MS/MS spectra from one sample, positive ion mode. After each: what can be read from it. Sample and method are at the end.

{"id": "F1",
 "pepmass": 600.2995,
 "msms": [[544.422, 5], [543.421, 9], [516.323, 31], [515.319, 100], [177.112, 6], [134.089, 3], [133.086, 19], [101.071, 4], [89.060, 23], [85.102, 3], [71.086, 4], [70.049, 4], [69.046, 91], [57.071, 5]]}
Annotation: By mass alone: 89.060 C4H9O2+, 69.046 C3H5N2+. Commonly read as 89.060 (polyethylene glycol unit), though other structures fit. No confident formula. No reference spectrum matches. Eluted at 17.9 min.

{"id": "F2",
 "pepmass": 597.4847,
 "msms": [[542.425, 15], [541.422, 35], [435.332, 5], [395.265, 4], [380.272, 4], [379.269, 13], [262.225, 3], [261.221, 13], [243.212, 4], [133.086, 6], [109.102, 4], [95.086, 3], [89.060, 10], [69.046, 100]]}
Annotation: Ion formula probably C37H66NaO4+. Another ion of the same compound would help confirm this. Some main peaks are unassigned, so the spectrum may be mixed. Eluted at 18.1 min.

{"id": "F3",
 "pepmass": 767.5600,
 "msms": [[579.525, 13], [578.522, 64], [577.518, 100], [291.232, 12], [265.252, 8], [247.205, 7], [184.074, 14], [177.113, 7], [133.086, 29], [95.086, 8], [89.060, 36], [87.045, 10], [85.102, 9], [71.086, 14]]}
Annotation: By mass alone: 95.086 C7H11+, 89.060 C4H9O2+, 87.045 C4H7O2+, 85.102 C6H13+, 71.086 C5H11+. Commonly read as 89.060 (polyethylene glycol unit), though other structures fit. No confident formula. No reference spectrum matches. Eluted at 18.1 min.

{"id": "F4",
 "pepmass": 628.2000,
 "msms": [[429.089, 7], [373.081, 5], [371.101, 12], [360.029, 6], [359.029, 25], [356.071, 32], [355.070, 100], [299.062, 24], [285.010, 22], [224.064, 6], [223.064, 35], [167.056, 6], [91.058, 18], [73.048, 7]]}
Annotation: Likely siloxane background ion. Confidence 0.95. Eluted at 17.7 min.

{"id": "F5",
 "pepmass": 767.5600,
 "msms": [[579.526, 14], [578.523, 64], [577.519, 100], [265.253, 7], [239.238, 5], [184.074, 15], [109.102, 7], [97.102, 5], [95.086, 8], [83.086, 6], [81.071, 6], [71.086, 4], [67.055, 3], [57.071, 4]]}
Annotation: By mass alone: 109.102 C8H13+, 97.102 C7H13+, 95.086 C7H11+, 83.086 C6H11+, 81.071 C6H9+. No confident formula. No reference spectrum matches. Eluted at 17.7 min.

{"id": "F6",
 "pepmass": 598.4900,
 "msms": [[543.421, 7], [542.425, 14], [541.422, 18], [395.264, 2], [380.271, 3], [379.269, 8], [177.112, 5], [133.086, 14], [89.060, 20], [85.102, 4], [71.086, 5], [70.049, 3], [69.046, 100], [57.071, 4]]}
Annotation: Composition C31H68NO9+; not identified further. Some main peaks are unassigned, so the spectrum may be mixed. Eluted at 17.9 min.

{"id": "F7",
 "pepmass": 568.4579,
 "msms": [[568.458, 34, "C33H62NO6+ precursor"], [369.356, 24], [368.353, 100, "C23H46NO2+"], [311.295, 10, "C20H39O2+"], [209.190, 4], [133.086, 6], [123.117, 27, "C9H15+"], [111.117, 3], [101.072, 12], [89.060, 10], [81.071, 4], [71.086, 5, "C5H11+"], [59.050, 4], [57.071, 3]]}
Annotation: Ion C33H62NO6+, likely [M+H]+ of C33H61NO6; structure open. Confidence 0.80. Eluted at 18.1 min.
Structure candidates for C33H61NO6 [M+H]+, most likely first: CCCCCCCCCCCCCCCCCC(=O)OCCN1C(C)(C)CC(OC(=O)CCC(=O)O)CC1(C)C (in silico), p=0.21; not listed, p=0.79

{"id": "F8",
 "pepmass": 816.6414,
 "msms": [[184.073, 17, "C9H12O4+•"], [177.113, 21, "C8H17O4+"], [133.086, 60, "C6H13O3+"], [131.071, 5, "C6H11O3+"], [117.091, 11, "C6H13O2+"], [107.071, 6, "C4H11O3+"], [97.102, 9, "C7H13+"], [89.060, 100, "C4H9O2+"], [87.045, 10, "C4H7O2+"], [85.102, 16, "C6H13+"], [83.086, 6, "C6H11+"], [73.066, 11, "C4H9O+"], [71.086, 19, "C5H11+"], [57.071, 15, "C4H9+"]]}
Annotation: Ion C42H90NO13+, likely [M+NH4]+ of C42H86O13; structure open. Likely class: Organooxygen compounds. Confidence 0.96. Eluted at 17.8 min.
Structure candidates for C42H86O13 [M+NH4]+, most likely first: CCCCCCCCCCCCCCCCCCOCCOCCOCCOCCOCCOCCOCCOCCOCCOCCOCCOCCO, p=0.30; not listed, p=0.70

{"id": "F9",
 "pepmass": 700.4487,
 "msms": [[359.317, 8, "C21H43O4+"], [342.309, 23], [341.305, 100, "C21H41O3+"], [267.268, 34, "C18H35O+"], [163.060, 9, "C6H11O5+"], [145.050, 8, "C6H9O4+"], [143.016, 11], [105.001, 21], [97.102, 8, "C7H13+"], [91.040, 8, "C3H7O3+"], [85.102, 10, "C6H13+"], [85.029, 7, "C4H5O2+"], [71.086, 12, "C5H11+"], [57.071, 9, "C4H9+"]]}
Annotation: Ion formula probably C33H66NO14+. Eluted at 18.1 min.

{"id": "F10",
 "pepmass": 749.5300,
 "msms": [[580.539, 68], [579.536, 100, "C37H71O4+ loss of C3H7O6P"], [578.523, 38], [577.519, 97, "C37H69O4+ loss of C3H9O6P"], [576.506, 27], [184.074, 17, "C9H12O4+•"], [170.058, 43, "C8H10O4+•"], [109.102, 26, "C8H13+"], [97.102, 22, "C7H13+"], [95.086, 39, "C7H11+"], [83.086, 24, "C6H11+"], [81.071, 23, "C6H9+"], [72.082, 25], [71.086, 22, "C5H11+"]]}
Annotation: Ion formula probably C40H78O10P+. Confidence 0.65. Eluted at 17.8 min.

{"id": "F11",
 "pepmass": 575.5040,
 "msms": [[575.506, 46, "C37H67O4+ precursor"], [516.325, 22], [515.321, 29], [313.274, 34, "C19H37O3+"], [133.086, 29], [121.101, 23, "C9H13+"], [101.072, 27], [97.102, 22, "C7H13+"], [95.086, 35, "C7H11+"], [89.060, 37], [83.086, 28, "C6H11+"], [81.071, 29, "C6H9+"], [73.029, 100, "C3H5O2+"], [69.071, 28, "C5H9+"]]}
Annotation: Ion formula probably C37H67O4+. Confidence 0.82. Eluted at 18.1 min.

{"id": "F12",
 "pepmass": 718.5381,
 "msms": [[603.533, 7], [578.524, 44], [577.520, 100, "C37H69O4+ loss of C2H8NO4P"], [184.074, 6, "C5H15NO4P+"], [135.117, 6, "C10H15+"], [123.117, 6, "C9H15+"], [109.102, 10, "C8H13+"], [97.102, 9, "C7H13+"], [95.086, 14, "C7H11+"], [83.086, 8, "C6H11+"], [81.071, 10, "C6H9+"], [71.086, 5, "C5H11+"], [69.046, 9], [57.071, 5, "C4H9+"]]}
Annotation: Composition C39H77NO8P+; not identified further. A better scan would help confirm this. Confidence 0.95. Eluted at 18.1 min.

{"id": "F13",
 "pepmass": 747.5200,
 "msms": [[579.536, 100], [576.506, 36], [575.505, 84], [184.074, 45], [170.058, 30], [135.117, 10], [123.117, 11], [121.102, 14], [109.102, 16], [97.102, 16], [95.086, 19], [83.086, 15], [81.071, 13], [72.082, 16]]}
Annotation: By mass alone: 135.117 C10H15+, 123.117 C9H15+, 121.102 C9H13+, 109.102 C8H13+, 97.102 C7H13+, 95.086 C7H11+, 83.086 C6H11+, 81.071 C6H9+, 72.082 C4H10N+. No confident formula. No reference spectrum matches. Eluted at 17.8 min.

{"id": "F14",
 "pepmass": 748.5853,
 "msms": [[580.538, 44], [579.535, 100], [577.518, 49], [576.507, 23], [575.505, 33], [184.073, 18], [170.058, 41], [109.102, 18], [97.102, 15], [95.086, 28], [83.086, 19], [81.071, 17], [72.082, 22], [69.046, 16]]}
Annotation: By mass alone: 109.102 C8H13+, 97.102 C7H13+, 95.086 C7H11+, 83.086 C6H11+, 81.071 C6H9+, 72.082 C4H10N+, 69.046 C3H5N2+. No confident formula. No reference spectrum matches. Eluted at 18.0 min.

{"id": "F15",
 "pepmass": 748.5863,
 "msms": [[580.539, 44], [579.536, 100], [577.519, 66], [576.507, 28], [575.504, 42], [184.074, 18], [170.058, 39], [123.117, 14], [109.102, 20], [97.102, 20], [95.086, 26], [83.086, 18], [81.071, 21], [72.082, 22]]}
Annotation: By mass alone: 123.117 C9H15+, 109.102 C8H13+, 97.102 C7H13+, 95.086 C7H11+, 83.086 C6H11+, 81.071 C6H9+, 72.082 C4H10N+. No confident formula. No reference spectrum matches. Eluted at 17.8 min.

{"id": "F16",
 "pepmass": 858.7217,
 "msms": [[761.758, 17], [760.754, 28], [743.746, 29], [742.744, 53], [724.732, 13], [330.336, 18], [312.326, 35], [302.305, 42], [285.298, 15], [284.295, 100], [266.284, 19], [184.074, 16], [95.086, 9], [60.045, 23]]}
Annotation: By mass alone: 95.086 C7H11+, 60.045 C2H6NO+. No confident formula. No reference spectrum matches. Eluted at 18.0 min.

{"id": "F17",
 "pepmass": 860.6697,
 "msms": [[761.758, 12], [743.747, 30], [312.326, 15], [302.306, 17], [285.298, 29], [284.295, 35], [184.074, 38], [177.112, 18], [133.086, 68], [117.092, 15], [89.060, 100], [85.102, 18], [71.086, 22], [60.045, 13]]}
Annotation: By mass alone: 89.060 C4H9O2+, 85.102 C6H13+, 71.086 C5H11+, 60.045 C2H6NO+. Commonly read as 89.060 (polyethylene glycol unit), though other structures fit. No confident formula. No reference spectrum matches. Eluted at 17.8 min.

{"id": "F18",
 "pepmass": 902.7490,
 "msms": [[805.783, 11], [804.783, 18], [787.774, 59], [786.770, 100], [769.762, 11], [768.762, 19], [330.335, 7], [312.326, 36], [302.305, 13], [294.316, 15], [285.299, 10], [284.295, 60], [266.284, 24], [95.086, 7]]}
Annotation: By mass alone: 95.086 C7H11+. No confident formula. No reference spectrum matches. Eluted at 18.1 min.

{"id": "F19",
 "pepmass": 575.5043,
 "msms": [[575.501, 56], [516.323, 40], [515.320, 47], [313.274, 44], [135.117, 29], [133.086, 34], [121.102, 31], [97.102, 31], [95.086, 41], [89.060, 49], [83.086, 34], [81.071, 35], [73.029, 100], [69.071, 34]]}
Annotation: By mass alone: 135.117 C10H15+, 121.102 C9H13+, 97.102 C7H13+, 95.086 C7H11+, 89.060 C4H9O2+, 83.086 C6H11+, 81.071 C6H9+, 73.029 C3H5O2+, 69.071 C5H9+. Commonly read as 89.060 (polyethylene glycol unit), though other structures fit. No confident formula. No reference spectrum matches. Eluted at 17.8 min.

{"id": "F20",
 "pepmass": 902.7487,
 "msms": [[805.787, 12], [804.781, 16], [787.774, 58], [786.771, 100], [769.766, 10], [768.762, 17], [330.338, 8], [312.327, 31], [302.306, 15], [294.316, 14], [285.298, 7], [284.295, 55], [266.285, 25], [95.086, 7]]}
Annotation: By mass alone: 95.086 C7H11+. No confident formula. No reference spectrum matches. Eluted at 17.7 min.

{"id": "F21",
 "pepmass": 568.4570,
 "msms": [[568.458, 34, "C33H62NO6+ precursor"], [394.368, 4], [369.356, 24], [368.352, 100, "C23H46NO2+"], [328.321, 4, "C20H42NO2+"], [312.298, 2], [311.294, 10, "C20H39O2+"], [124.120, 2], [123.117, 27, "C9H15+"], [102.092, 3], [101.071, 2], [95.086, 2], [81.070, 4], [62.061, 1]]}
Annotation: Ion C33H62NO6+, likely [M+H]+ of C33H61NO6; structure open. Confidence 0.84. Eluted at 18.0 min.
Structure candidates for C33H61NO6 [M+H]+, most likely first: CCCCCCCCCCCCCCCCCC(=O)OCCN1C(C)(C)CC(OC(=O)CCC(=O)O)CC1(C)C (in silico), p=0.21; not listed, p=0.79

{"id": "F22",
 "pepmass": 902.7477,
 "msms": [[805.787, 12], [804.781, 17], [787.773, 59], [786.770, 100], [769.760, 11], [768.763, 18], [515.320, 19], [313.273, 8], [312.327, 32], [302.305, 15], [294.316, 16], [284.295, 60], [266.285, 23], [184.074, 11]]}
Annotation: No confident formula. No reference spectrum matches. Eluted at 17.8 min.

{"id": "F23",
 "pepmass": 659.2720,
 "msms": [[616.285, 32], [615.282, 85, "C34H39N4O7+ loss of CO2"], [587.289, 22, "C33H39N4O6+ loss of C2O3"], [584.258, 35], [583.255, 100], [556.264, 21], [555.261, 65], [537.252, 17], [515.319, 27], [404.197, 15, "C24H26N3O3+"], [253.134, 13, "C16H17N2O+"], [227.201, 21, "C14H27O2+"], [133.086, 16], [89.060, 19]]}
Annotation: Ion formula probably C35H39N4O9+. This spectrum alone may not be enough to confirm it. Confidence 0.62. Eluted at 17.8 min.

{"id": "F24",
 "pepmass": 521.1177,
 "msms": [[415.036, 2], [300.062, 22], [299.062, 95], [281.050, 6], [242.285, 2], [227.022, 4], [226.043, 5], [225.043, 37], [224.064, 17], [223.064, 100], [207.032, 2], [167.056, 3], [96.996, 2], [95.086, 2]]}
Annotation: Likely siloxane background ion. Confidence 0.95. Eluted at 18.0 min.

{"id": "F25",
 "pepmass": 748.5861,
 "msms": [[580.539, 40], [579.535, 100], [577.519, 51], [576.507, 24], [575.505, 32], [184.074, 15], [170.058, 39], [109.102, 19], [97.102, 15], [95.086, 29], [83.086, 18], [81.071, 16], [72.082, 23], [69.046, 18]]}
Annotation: By mass alone: 109.102 C8H13+, 97.102 C7H13+, 95.086 C7H11+, 83.086 C6H11+, 81.071 C6H9+, 72.082 C4H10N+, 69.046 C3H5N2+. No confident formula. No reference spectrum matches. Eluted at 18.1 min.

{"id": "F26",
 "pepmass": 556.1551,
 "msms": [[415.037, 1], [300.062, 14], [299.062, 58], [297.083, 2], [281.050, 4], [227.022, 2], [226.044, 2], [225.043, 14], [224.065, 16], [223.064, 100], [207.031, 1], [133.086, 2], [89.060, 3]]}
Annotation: Likely siloxane background ion. Confidence 0.95. Eluted at 17.9 min.

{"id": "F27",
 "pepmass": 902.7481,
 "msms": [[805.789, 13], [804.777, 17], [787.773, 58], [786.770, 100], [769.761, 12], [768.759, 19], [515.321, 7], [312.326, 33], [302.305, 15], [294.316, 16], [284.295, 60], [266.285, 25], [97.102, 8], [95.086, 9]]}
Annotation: Precursor loses H3PO4 to 804.777. By mass alone: 97.102 C7H13+, 95.086 C7H11+. No confident formula. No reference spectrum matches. Eluted at 18.0 min.

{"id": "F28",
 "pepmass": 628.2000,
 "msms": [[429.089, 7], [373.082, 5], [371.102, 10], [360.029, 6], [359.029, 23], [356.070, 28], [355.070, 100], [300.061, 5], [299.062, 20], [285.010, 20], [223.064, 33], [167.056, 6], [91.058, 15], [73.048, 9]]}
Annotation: Likely siloxane background ion. Confidence 0.95. Eluted at 17.9 min.

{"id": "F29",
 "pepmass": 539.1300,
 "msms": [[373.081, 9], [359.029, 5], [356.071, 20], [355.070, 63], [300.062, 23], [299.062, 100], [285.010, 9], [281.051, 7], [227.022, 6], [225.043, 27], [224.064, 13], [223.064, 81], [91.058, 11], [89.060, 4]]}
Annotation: Likely siloxane background ion. Confidence 0.95. Eluted at 18.0 min.

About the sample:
Species: Nostoc punctiforme
Acquired on: Q Exactive
Preparation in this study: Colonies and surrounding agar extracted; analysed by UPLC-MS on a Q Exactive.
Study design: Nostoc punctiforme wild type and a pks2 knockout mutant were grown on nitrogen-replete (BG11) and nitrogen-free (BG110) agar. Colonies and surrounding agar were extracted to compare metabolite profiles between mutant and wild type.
Extract: colony and surrounding agar
Genotype: pks2 knockout
Strain: ATCC 29133 (PCC 73102)
Dataset: Nostoc punctiforme ATCC 29133
MassIVE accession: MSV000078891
